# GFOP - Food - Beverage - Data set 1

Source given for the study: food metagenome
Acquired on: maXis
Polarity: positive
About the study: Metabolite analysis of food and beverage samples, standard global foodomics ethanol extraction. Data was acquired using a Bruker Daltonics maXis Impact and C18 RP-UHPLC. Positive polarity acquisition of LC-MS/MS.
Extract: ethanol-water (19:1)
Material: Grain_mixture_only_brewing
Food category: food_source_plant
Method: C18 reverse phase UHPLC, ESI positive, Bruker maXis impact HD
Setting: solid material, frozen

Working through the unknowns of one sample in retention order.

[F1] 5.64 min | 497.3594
# + (up to 8%)
151.0945,157.1010,167.1192,168.1033,175.1493 [C13H19+],186.1145,347.3069 [C22H39N2O+],443.3230,461.3415,480.3506
# ++ (8 to 33%)
330.2799 [C22H36NO+],331.2832,427.3306,479.3466 [C27H47N2O5+]
# +++ (over 33%)
150.0907 [C9H12NO+],425.3171 [C27H41N2O2+],426.3198
What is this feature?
Ion formula probably C27H49N2O6+. Estimated probability 0.54.

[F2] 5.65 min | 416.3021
# + (up to 8%)
81.0713,91.0544,93.0700 [C7H9+],99.0793,105.0687,107.0863 [C8H11+],109.1020 [C8H13+],122.0676,123.1151,131.0855,133.1020 [C10H13+],135.1173 [C10H15+],137.1318 [C10H17+],150.1309,173.1298,243.2122,261.2211,280.2341,295.2443,306.2412,334.2745 [C21H36NO2+],362.2707 [C22H36NO3+],381.2844
# ++ (8 to 33%)
74.0606 [C3H8NO+],95.0863 [C7H11+],113.0961 [C7H13O+],121.0659,121.1022 [C9H13+],147.1169 [C11H15+],149.1334 [C11H17+],279.2315 [C18H31O2+],294.2436 [C18H32NO2+],380.2799 [C22H38NO4+]
# +++ (over 33%)
102.0560 [C4H8NO2+],120.0650 [C4H10NO3+],414.3009
What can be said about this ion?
C22H42NO6+; most likely C22H41NO6 as [M+H]+. No structure assigned. Estimated probability 0.88.

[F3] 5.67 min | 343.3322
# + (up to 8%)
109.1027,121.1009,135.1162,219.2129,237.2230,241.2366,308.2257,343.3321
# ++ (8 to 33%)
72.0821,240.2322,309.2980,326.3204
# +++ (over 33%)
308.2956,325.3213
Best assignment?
Candidate ion formulas, none certain: C20H43N2O2+, score 0.89. If right, neutral C20H42N2O2, [M+H]+. Assuming C20H43N2O2+: fragment formulas: 325.3213 C20H41N2O+, 308.2956 C20H38NO+, 240.2322 C15H30NO+, 135.1162 C10H15+. Mass differences fit H2O to 325.3213, H2O + NH3 to 308.2956.

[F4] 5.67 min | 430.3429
# + (up to 8%)
85.0762 [C4H9N2+],137.0453,139.1210,159.0757,165.0941,231.1827,259.2112,276.1900,321.2612,331.2409,334.2696,396.2925,416.3220
# ++ (8 to 33%)
112.0971,121.0665,137.1082 [C8H13N2+],234.1883,293.2340,303.2082 [C18H27N2O2+],318.2445 [C20H32NO2+],320.2590 [C20H34NO2+],342.2407,344.2571,345.2645,346.2764,347.2762,359.2721,414.3226,415.3205 [C25H41N3O2+•]
# +++ (over 33%)
111.0917 [C6H11N2+],138.1148,292.2270 [C18H30NO2+],387.3022 [C24H39N2O2+],388.3048,413.3161 [C26H41N2O2+],430.3430 [C26H44N3O2+ (precursor)]
Which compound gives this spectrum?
Ion formula probably C26H44N3O2+. Estimated probability 0.64.

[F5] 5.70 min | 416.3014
# + (up to 8%)
72.0834,103.0542 [C8H7+],107.0483 [C7H7O+],107.0849 [C8H11+],122.0664,147.1165 [C11H15+],161.1303,279.2325 [C18H31O2+],295.2510,306.2404,308.2585 [C19H34NO2+],359.2744,368.3138,398.2908 [C22H40NO5+]
# ++ (8 to 33%)
81.0713,102.0559 [C4H8NO2+],294.2435 [C18H32NO2+],380.2800 [C22H38NO4+],416.3075
# +++ (over 33%)
120.0658 [C4H10NO3+],121.0644 [C8H9O+],414.3017
Best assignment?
Ion formula probably C22H42NO6+. Estimated probability 0.56.

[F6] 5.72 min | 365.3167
# + (up to 8%)
91.0545 [C7H7+],93.0704 [C7H9+],95.0851 [C7H11+],107.0855 [C8H11+],117.0711 [C9H9+],121.1027,126.0912 [C7H12NO+],129.0713,135.1149,145.1008 [C11H13+],149.1319 [C11H17+],152.1445 [C10H18N+],171.1157,175.1141,215.1802,231.2095,241.1946,246.2219 [C17H28N+],348.2984,349.3222
# ++ (8 to 33%)
72.0818 [C4H10N+],105.0704 [C8H9+],119.0856 [C9H11+],131.0856 [C10H11+],133.1016 [C10H13+],138.1278 [C9H16N+],147.1172 [C11H15+],157.1018 [C12H13+],161.1327 [C12H17+],175.1475 [C13H19+],217.1953 [C16H25+],259.2050,331.2820,332.2948,347.3057 [C22H39N2O+]
# +++ (over 33%)
330.2792 [C22H36NO+]
What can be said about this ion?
A weak lead: FA 18:3;O amide of putrescine, C22H40N2O2, [M+H]+. Estimated probability 0.87.

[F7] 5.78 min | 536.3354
# + (up to 8%)
125.0005 [C2H6O4P+],185.0770,500.3151
# ++ (8 to 33%)
104.1065 [C5H14NO+],518.3276,519.3271
# +++ (over 33%)
184.0738 [C5H15NO4P+]
Annotation?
C26H51NO8P+; most likely C26H50NO8P as [M+H]+. No structure assigned. Likely class: Glycerophospholipids. Estimated probability 0.80.

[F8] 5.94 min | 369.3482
# + (up to 8%)
72.0839,133.1014,147.1173 [C11H15+],245.2269,336.3133,352.3409
# ++ (8 to 33%)
335.3123
# +++ (over 33%)
334.3110 [C22H40NO+],351.3388 [C22H43N2O+]
Annotation?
A weak lead: FA 18:1;O amide of putrescine, C22H44N2O2, [M+H]+. Estimated probability 0.81.

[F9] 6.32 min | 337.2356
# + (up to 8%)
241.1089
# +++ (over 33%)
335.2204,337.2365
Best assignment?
Ion formula probably C18H34NaO4+. This scan alone may not settle the call.

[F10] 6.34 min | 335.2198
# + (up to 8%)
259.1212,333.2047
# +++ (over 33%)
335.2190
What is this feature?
Ion formula probably C18H32NaO4+. This scan alone may not settle the call.

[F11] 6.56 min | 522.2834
# + (up to 8%)
93.0705,95.0847,105.1104,109.1005 [C8H13+],121.1019,125.0017,140.0693,163.1458,173.0212,185.0751,216.9845,263.2330,306.2780,336.2600,350.2728,376.3046,506.4008,519.3372
# ++ (8 to 33%)
104.1067 [C5H14NO+],184.0736 [C5H15NO4P+],198.9745,338.2782
# +++ (over 33%)
337.2755 [C21H37O3+]
Annotation?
A weak lead: LPS 18:2, C24H44NO9P, [M+H]+. This scan alone may not settle the call. Estimated probability 0.67.

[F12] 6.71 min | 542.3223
# + (up to 8%)
86.0961 [C5H12N+],104.1076 [C5H14NO+],147.9866,164.9928 [C2H7NaO5P+],184.0735,240.1012,263.2390,339.2787,359.2570,481.2327,485.2526
# ++ (8 to 33%)
338.2758,484.2528
# +++ (over 33%)
146.9818 [C2H5NaO4P+],337.2745 [C21H37O3+],483.2491 [C23H41NaO7P+],542.3215 [C26H50NNaO7P+ (precursor)]
What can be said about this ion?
C26H50NNaO7P+; most likely C26H50NO7P as [M+Na]+. No structure assigned. Likely class: Glycerophospholipids. Estimated probability 1.00.

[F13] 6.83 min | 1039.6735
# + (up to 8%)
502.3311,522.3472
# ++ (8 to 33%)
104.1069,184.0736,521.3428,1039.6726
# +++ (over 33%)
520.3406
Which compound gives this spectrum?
Ion formula probably C52H101N2O14P2+. Some main peaks are unassigned, so the spectrum may be mixed.

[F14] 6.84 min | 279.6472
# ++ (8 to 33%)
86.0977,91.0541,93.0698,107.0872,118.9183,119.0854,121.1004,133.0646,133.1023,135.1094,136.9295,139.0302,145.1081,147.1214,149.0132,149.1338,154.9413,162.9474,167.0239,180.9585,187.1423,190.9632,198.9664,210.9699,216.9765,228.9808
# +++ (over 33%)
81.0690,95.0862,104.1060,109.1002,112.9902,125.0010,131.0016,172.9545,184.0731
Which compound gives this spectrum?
Not annotated.

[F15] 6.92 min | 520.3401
# + (up to 8%)
86.0973,125.0003 [C2H6O4P+],185.0770,258.1093,337.2753 [C21H37O3+],459.2488,502.3289 [C26H49NO6P+]
# ++ (8 to 33%)
104.1071 [C5H14NO+],146.9819,313.2740 [C19H37O3+],520.3399 [C26H51NO7P+ (precursor)]
# +++ (over 33%)
184.0732 [C5H15NO4P+]
Best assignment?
A weak lead: LPC 18:2, C26H50NO7P, [M+H]+. Estimated probability 0.54.

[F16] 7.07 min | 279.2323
# + (up to 8%)
82.0735,83.0880,95.0503 [C6H7O+],105.0458,105.0693 [C8H9+],133.0997,135.0797 [C9H11O+],145.1004,147.1189,149.0972 [C10H13O+],159.1173,161.1352,163.1121 [C11H15O+],163.1475 [C12H19+],279.2341 [C18H31O2+ (precursor)]
# ++ (8 to 33%)
67.0555,79.0544 [C6H7+],91.0553 [C7H7+],93.0701 [C7H9+],96.0884,107.0854 [C8H11+],109.1007 [C8H13+],119.0860 [C9H11+],121.1012 [C9H13+],123.1182,131.0862 [C10H11+],135.1166 [C10H15+],149.1315,173.1344
# +++ (over 33%)
81.0709 [C6H9+],95.0863 [C7H11+]
What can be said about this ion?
Likely the lipid FA 18:3 (C18H30O2, [M+H]+). Estimated probability 0.81.
